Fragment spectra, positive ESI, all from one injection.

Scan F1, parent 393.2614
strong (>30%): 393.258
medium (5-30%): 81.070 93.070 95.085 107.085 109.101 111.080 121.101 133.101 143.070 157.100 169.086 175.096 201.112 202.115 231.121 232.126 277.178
Low-mass fragments fit 133.101 C10H13+, 121.101 C9H13+, 109.101 C8H13+, 107.085 C8H11+, 95.085 C7H11+, 93.070 C7H9+, 81.070 C6H9+. Elutes at 636 s.

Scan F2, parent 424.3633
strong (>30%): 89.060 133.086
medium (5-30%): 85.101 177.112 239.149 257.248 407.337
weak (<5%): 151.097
[M+NH4]+ of C22H46O6; probably Laureth-5, CCCCCCCCCCCCOCCOCCOCCOCCOCCO or a near isomer. Class: Organooxygen compounds. (p = 0.82). Elutes at 635 s.
Candidates for C22H46O6 [M+NH4]+, with the chance of each: Laureth-5, CCCCCCCCCCCCOCCOCCOCCOCCOCCO, p=0.82; none of these, p=0.18
Peaks: 407.337 C22H47O6+ (NH3 lost); 239.149 C10H23O6+; 151.097 C6H15O4+; 85.101 C6H13+

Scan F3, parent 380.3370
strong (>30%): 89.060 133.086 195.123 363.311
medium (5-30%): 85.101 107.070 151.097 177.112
[M+NH4]+ of C20H42O5; probably 3,6,9,12-Tetraoxatetracosan-1-ol, CCCCCCCCCCCCOCCOCCOCCOCCO or a near isomer. Class: Organooxygen compounds. (p = 0.83). Elutes at 636 s.
Candidates for C20H42O5 [M+NH4]+, with the chance of each: 3,6,9,12-Tetraoxatetracosan-1-ol, CCCCCCCCCCCCOCCOCCOCCOCCO, p=0.83; 2-[2-[2-[2-(3-methylundecoxy)ethoxy]ethoxy]ethoxy]ethanol, CCCCCCCCC(C)CCOCCOCCOCCOCCO, p=0.06; none of these, p=0.11
Peaks: 363.311 C20H43O5+ (NH3 lost); 195.123 C8H19O5+; 151.097 C6H15O4+; 107.070 C4H11O3+; 85.101 C6H13+

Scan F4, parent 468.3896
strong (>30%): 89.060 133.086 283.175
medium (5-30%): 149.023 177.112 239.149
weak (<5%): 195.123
Likely formula C24H50O7 ([M+NH4]+, ion C24H54NO7+). Class: Organooxygen compounds. (p = 0.83). Elutes at 627 s.
Candidates for C24H50O7 [M+NH4]+, with the chance of each: Hexaethylene glycol monododecyl ether, CCCCCCCCCCCCOCCOCCOCCOCCOCCOCCO, p=0.38; CCCCCCCCCCC(C)OCCOCCOCCOCCOCCOCCO (in silico), p=0.05; none of these, p=0.57
Peaks: 283.175 C12H27O7+; 239.149 C10H23O6+; 195.123 C8H19O5+

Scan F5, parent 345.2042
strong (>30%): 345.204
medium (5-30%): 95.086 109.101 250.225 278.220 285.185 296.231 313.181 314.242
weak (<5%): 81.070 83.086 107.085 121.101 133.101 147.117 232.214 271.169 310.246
Best ion formula, uncertain: C19H30NaO4+. Another ion of the same compound would help confirm this. Elutes at 633 s.

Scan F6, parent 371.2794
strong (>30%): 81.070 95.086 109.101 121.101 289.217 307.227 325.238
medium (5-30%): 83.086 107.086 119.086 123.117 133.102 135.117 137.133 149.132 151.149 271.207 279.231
Likely formula C21H38O5 ([M+H]+, ion C21H39O5+). (p = 0.76). Elutes at 649 s.
Peaks: 325.238 C19H33O4+ (C2H6O lost); 307.227 C19H31O3+ (C2H8O2 lost); 289.217 C19H29O2+ (C2H10O3 lost); 279.231 C18H31O2+ (C3H8O3 lost); 151.149 C11H19+; 149.132 C11H17+; 137.133 C10H17+; 135.117 C10H15+; 133.102 C10H13+; 123.117 C9H15+; 121.101 C9H13+; 119.086 C9H11+; 109.101 C8H13+; 107.086 C8H11+; 95.086 C7H11+; 83.086 C6H11+; 81.070 C6H9+

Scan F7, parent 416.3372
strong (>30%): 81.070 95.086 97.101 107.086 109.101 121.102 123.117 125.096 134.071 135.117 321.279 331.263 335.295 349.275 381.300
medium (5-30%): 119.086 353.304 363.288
Likely formula C23H42O5 ([M+NH4]+, ion C23H46NO5+). (p = 0.94). Elutes at 632 s.
Peaks: 381.300 C23H41O4+ (H2O + NH3 lost); 349.275 C22H37O3+ (CH9NO2 lost); 335.295 C22H39O2+ (CH7NO3 lost); 331.263 C22H35O2+ (CH11NO3 lost); 321.279 C21H37O2+ (C2H9NO3 lost); 135.117 C10H15+; 125.096 C8H13O+; 123.117 C9H15+; 121.102 C9H13+; 119.086 C9H11+; 109.101 C8H13+; 107.086 C8H11+; 97.101 C7H13+; 95.086 C7H11+; 81.070 C6H9+

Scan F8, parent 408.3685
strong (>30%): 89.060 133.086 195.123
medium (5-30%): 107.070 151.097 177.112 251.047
[M+NH4]+ of C22H46O5; a weak lead is 2-[2-[2-(2-tetradecoxyethoxy)ethoxy]ethoxy]ethanol, CCCCCCCCCCCCCCOCCOCCOCCOCCO or something close to it. Class: Organooxygen compounds. (p = 0.64). Elutes at 667 s.
Candidates for C22H46O5 [M+NH4]+, with the chance of each: 2-[2-[2-(2-tetradecoxyethoxy)ethoxy]ethoxy]ethanol, CCCCCCCCCCCCCCOCCOCCOCCOCCO, p=0.64; none of these, p=0.36
Peaks: 195.123 C8H19O5+; 151.097 C6H15O4+; 107.070 C4H11O3+

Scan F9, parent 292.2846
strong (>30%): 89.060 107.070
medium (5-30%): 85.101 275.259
[M+NH4]+ of C16H34O3; a weak lead is 2-(2-dodecoxyethoxy)ethanol, CCCCCCCCCCCCOCCOCCO or something close to it. Class: Organooxygen compounds. (p = 0.54). Elutes at 639 s.
Candidates for C16H34O3 [M+NH4]+, with the chance of each: 2-(2-dodecoxyethoxy)ethanol, CCCCCCCCCCCCOCCOCCO, p=0.54; 2-[2-(10-methylundecoxy)ethoxy]ethanol, CC(C)CCCCCCCCCOCCOCCO, p=0.04; 2-[2-(9-methylundecoxy)ethoxy]ethanol, CCC(C)CCCCCCCCOCCOCCO, p=0.03; none of these, p=0.39
Peaks: 275.259 C16H35O3+ (NH3 lost); 107.070 C4H11O3+; 85.101 C6H13+

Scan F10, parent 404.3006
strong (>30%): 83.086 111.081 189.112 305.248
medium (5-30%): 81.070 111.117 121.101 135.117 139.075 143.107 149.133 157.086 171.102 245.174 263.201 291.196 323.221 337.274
Likely formula C21H38O6 ([M+NH4]+, ion C21H42NO6+). (p = 0.88). Elutes at 644 s.
Peaks: 323.221 C19H31O4+ (C2H11NO2 lost); 305.248 C20H33O2+ (CH9NO4 lost); 291.196 C18H27O3+; 245.174 C13H25O4+; 189.112 C9H17O4+; 171.102 C9H15O3+; 157.086 C8H13O3+; 149.133 C11H17+; 143.107 C8H15O2+; 139.075 C8H11O2+; 135.117 C10H15+; 121.101 C9H13+; 111.117 C8H15+; 111.081 C7H11O+; 83.086 C6H11+; 81.070 C6H9+

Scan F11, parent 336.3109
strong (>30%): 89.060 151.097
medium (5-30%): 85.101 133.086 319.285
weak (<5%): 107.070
[M+NH4]+ of C18H38O4; probably Triethylene Glycol Monododecyl Ether, CCCCCCCCCCCCOCCOCCOCCO or a near isomer. Class: Organooxygen compounds. (p = 0.72). Elutes at 636 s.
Candidates for C18H38O4 [M+NH4]+, with the chance of each: Triethylene Glycol Monododecyl Ether, CCCCCCCCCCCCOCCOCCOCCO, p=0.72; 2-[2-[2-(10-methylundecoxy)ethoxy]ethoxy]ethanol, CC(C)CCCCCCCCCOCCOCCOCCO, p=0.06; 2-[2-[2-(3-methylundecoxy)ethoxy]ethoxy]ethanol, CCCCCCCCC(C)CCOCCOCCOCCO, p=0.05; 2-[2-[2-(9-methylundecoxy)ethoxy]ethoxy]ethanol, CCC(C)CCCCCCCCOCCOCCOCCO, p=0.04; 2-[2-[2-(5-methylundecoxy)ethoxy]ethoxy]ethanol, CCCCCCC(C)CCCCOCCOCCOCCO, p=0.03; none of these, p=0.10
Peaks: 319.285 C18H39O4+ (NH3 lost); 151.097 C6H15O4+; 107.070 C4H11O3+; 85.101 C6H13+

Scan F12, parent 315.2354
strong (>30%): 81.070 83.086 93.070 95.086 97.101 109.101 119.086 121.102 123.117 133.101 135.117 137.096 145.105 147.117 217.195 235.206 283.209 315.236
Neutral losses: CH4O to 283.209. Tentative formulas, best first: C18H35O2S+, score 0.89. If C18H35O2S+: main product ions: 283.209 C17H31OS+, 235.206 C16H27O+, 217.195 C16H25+, 147.117 C11H15+, 145.105 C8H17S+, 137.096 C9H13O+, 135.117 C10H15+, 133.101 C10H13+, 123.117 C9H15+, 121.102 C9H13+, 119.086 C9H11+, 109.101 C8H13+, 97.101 C7H13+, 95.086 C7H11+, 93.070 C7H9+, 83.086 C6H11+, 81.070 C6H9+. Elutes at 647 s.

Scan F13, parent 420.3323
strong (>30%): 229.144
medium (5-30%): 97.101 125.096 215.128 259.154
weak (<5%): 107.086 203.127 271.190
[M+NH4]+ of C22H42O6; a weak lead is Bis(2-butoxyethyl) decanedioate, CCCCOCCOC(=O)CCCCCCCCC(=O)OCCOCCCC or something close to it. Class: Fatty Acyls. (p = 0.61). Elutes at 659 s.
Peaks: 229.144 C12H21O4+; 215.128 C11H19O4+; 203.127 C10H19O4+; 125.096 C8H13O+; 107.086 C8H11+; 97.101 C7H13+

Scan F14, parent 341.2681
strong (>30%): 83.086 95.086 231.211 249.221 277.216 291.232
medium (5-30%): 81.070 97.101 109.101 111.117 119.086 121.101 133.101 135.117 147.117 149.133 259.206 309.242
Likely formula C20H36O4 ([M+H]+, ion C20H37O4+). Class: Fatty Acyls. (p = 0.87). Elutes at 639 s.
Candidates for C20H36O4 [M+H]+, with the chance of each: dimethyl (E)-octadec-9-enedioate, COC(=O)CCCCCCCC=CCCCCCCCC(=O)OC, p=0.29; none of these, p=0.71
Peaks: 309.242 C19H33O3+ (CH4O lost); 291.232 C19H31O2+ (CH6O2 lost); 277.216 C18H29O2+ (C2H8O2 lost); 259.206 C18H27O+ (C2H10O3 lost); 249.221 C17H29O+ (C3H8O3 lost); 231.211 C17H27+; 149.133 C11H17+; 147.117 C11H15+; 135.117 C10H15+; 133.101 C10H13+; 121.101 C9H13+; 119.086 C9H11+; 111.117 C8H15+; 109.101 C8H13+; 97.101 C7H13+; 95.086 C7H11+; 83.086 C6H11+; 81.070 C6H9+

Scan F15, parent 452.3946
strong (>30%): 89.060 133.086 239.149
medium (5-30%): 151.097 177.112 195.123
[M+NH4]+ of C24H50O6; probably CCCCCCCCCCCCCCOCCOCCOCCOCCOCCO or a near isomer. Class: Organooxygen compounds. (p = 0.75). Elutes at 666 s.
Candidates for C24H50O6 [M+NH4]+, with the chance of each: CCCCCCCCCCCCCCOCCOCCOCCOCCOCCO, p=0.75; none of these, p=0.25
Peaks: 239.149 C10H23O6+; 195.123 C8H19O5+; 151.097 C6H15O4+

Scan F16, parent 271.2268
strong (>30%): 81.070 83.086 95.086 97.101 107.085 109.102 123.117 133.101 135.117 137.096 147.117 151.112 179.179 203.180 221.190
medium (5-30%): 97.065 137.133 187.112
Tentatively the lipid FA 15:1;O methyl ester (C16H30O3, [M+H]+). (p = 0.54). Elutes at 647 s.
Peaks: 221.190 C15H25O+ (CH6O2 lost); 203.180 C15H23+ (CH8O3 lost); 179.179 C13H23+ (C3H8O3 lost); 147.117 C11H15+; 137.133 C10H17+; 137.096 C9H13O+; 135.117 C10H15+; 133.101 C10H13+; 123.117 C9H15+; 109.102 C8H13+; 107.085 C8H11+; 97.101 C7H13+; 97.065 C6H9O+; 95.086 C7H11+; 83.086 C6H11+; 81.070 C6H9+

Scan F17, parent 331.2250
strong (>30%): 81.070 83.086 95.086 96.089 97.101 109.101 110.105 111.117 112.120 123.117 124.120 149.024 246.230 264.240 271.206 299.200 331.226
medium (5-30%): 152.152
Neutral losses: CH4O to 299.200. Low-mass fragments fit 123.117 C9H15+, 111.117 C8H15+, 109.101 C8H13+, 97.101 C7H13+, 95.086 C7H11+, 83.086 C6H11+, 81.070 C6H9+. Elutes at 652 s.

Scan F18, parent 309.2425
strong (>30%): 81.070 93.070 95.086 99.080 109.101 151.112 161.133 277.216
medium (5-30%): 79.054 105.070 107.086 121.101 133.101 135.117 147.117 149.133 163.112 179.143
Probably FA 18:3;O methyl ester, C19H32O3, as [M+H]+. (p = 0.73). Elutes at 648 s.
Peaks: 277.216 C18H29O2+ (CH4O lost); 179.143 C12H19O+; 163.112 C11H15O+; 161.133 C12H17+; 151.112 C10H15O+; 149.133 C11H17+; 147.117 C11H15+; 135.117 C10H15+; 133.101 C10H13+; 121.101 C9H13+; 109.101 C8H13+; 107.086 C8H11+; 105.070 C8H9+; 99.080 C6H11O+; 95.086 C7H11+; 93.070 C7H9+; 81.070 C6H9+; 79.054 C6H7+

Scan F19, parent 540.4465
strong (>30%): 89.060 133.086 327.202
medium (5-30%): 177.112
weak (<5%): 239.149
[M+NH4]+ of C28H58O8; a weak lead is CCCCCCCCCCCCCCOCCOCCOCCOCCOCCOCCOCCO or something close to it. Class: Organooxygen compounds. (p = 0.60). Elutes at 666 s.
Candidates for C28H58O8 [M+NH4]+, with the chance of each: CCCCCCCCCCCCCCOCCOCCOCCOCCOCCOCCOCCO, p=0.60; none of these, p=0.40
Peaks: 327.202 C14H31O8+; 239.149 C10H23O6+

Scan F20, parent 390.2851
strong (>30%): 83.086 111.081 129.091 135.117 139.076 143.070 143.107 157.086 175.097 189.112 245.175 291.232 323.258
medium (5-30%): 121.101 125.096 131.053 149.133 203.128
Likely formula C20H36O6 ([M+NH4]+, ion C20H40NO6+). (p = 0.83). Elutes at 630 s.
Peaks: 291.232 C19H31O2+ (CH9NO4 lost); 245.175 C13H25O4+; 203.128 C10H19O4+; 189.112 C9H17O4+; 175.097 C8H15O4+; 157.086 C8H13O3+; 149.133 C11H17+; 143.107 C8H15O2+; 143.070 C7H11O3+; 139.076 C8H11O2+; 135.117 C10H15+; 129.091 C7H13O2+; 125.096 C8H13O+; 121.101 C9H13+; 111.081 C7H11O+; 83.086 C6H11+

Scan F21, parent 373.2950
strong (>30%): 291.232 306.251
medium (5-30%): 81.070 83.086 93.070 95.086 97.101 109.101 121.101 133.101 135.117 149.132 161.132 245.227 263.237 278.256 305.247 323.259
Likely formula C21H40O5 ([M+H]+, ion C21H41O5+). Class: Fatty Acyls. (p = 0.96). Elutes at 657 s.
Peaks: 323.259 C20H35O3+ (CH6O2 lost); 305.247 C20H33O2+ (CH8O3 lost); 291.232 C19H31O2+ (C2H10O3 lost); 263.237 C18H31O+; 245.227 C18H29+; 161.132 C12H17+; 149.132 C11H17+; 135.117 C10H15+; 133.101 C10H13+; 121.101 C9H13+; 109.101 C8H13+; 97.101 C7H13+; 95.086 C7H11+; 93.070 C7H9+; 83.086 C6H11+; 81.070 C6H9+

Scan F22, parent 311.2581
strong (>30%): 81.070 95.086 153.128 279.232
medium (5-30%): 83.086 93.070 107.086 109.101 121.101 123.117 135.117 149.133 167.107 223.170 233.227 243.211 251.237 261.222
Probably FA 18:2;O methyl ester, C19H34O3, as [M+H]+. (p = 0.79). Elutes at 663 s.
Peaks: 279.232 C18H31O2+ (CH4O lost); 261.222 C18H29O+ (CH6O2 lost); 251.237 C17H31O+ (C2H4O2 lost); 243.211 C18H27+ (CH8O3 lost); 233.227 C17H29+ (C2H6O3 lost); 223.170 C14H23O2+ (C5H12O lost); 167.107 C10H15O2+; 153.128 C10H17O+; 149.133 C11H17+; 135.117 C10H15+; 123.117 C9H15+; 121.101 C9H13+; 109.101 C8H13+; 107.086 C8H11+; 95.086 C7H11+; 93.070 C7H9+; 83.086 C6H11+; 81.070 C6H9+

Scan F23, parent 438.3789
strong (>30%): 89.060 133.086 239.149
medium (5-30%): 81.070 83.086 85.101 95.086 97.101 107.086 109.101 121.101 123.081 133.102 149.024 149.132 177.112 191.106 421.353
Likely formula C23H48O6 ([M+NH4]+, ion C23H52NO6+). Class: Organooxygen compounds. (p = 0.80). Elutes at 656 s.
Candidates for C23H48O6 [M+NH4]+, with the chance of each: 2-[2-[2-[2-(2-tridecoxyethoxy)ethoxy]ethoxy]ethoxy]ethanol, CCCCCCCCCCCCCOCCOCCOCCOCCOCCO, p=0.32; none of these, p=0.68
Peaks: 421.353 C23H49O6+ (NH3 lost); 239.149 C10H23O6+; 149.132 C11H17+; 133.102 C10H13+; 123.081 C8H11O+; 121.101 C9H13+; 109.101 C8H13+; 107.086 C8H11+; 97.101 C7H13+; 95.086 C7H11+; 85.101 C6H13+; 83.086 C6H11+; 81.070 C6H9+

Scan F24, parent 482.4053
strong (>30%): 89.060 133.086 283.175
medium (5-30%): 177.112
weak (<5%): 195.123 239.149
Likely formula C25H52O7 ([M+NH4]+, ion C25H56NO7+). Class: Organooxygen compounds. (p = 0.89). Elutes at 646 s.
Candidates for C25H52O7 [M+NH4]+, with the chance of each: CCCCCCCCCCCCCOCCOCCOCCOCCOCCOCCO, p=0.27; CCCCCCCCCCCC(C)OCCOCCOCCOCCOCCOCCO (in silico), p=0.08; none of these, p=0.65
Peaks: 283.175 C12H27O7+; 239.149 C10H23O6+; 195.123 C8H19O5+

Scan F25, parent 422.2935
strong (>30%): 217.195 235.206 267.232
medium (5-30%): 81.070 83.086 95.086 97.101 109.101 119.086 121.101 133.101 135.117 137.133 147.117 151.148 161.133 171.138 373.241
Likely formula C21H40O5S ([M+NH4]+, ion C21H44NO5S+). (p = 0.85). Elutes at 664 s.
Peaks: 373.241 C20H37O4S+ (CH7NO lost); 267.232 C17H31O2+; 217.195 C16H25+; 171.138 C10H19O2+; 161.133 C12H17+; 151.148 C11H19+; 147.117 C11H15+; 137.133 C10H17+; 135.117 C10H15+; 133.101 C10H13+; 121.101 C9H13+; 119.086 C9H11+; 109.101 C8H13+; 97.101 C7H13+; 95.086 C7H11+; 83.086 C6H11+; 81.070 C6H9+

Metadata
Mass spectrometer: Q Exactive
Preparation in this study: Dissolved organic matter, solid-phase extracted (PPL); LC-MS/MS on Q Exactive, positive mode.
Material: dissolved organic matter
Method: Q Exactive, positive mode, MS2
Title: DOM Interlab-LCMS Lab1
Accession: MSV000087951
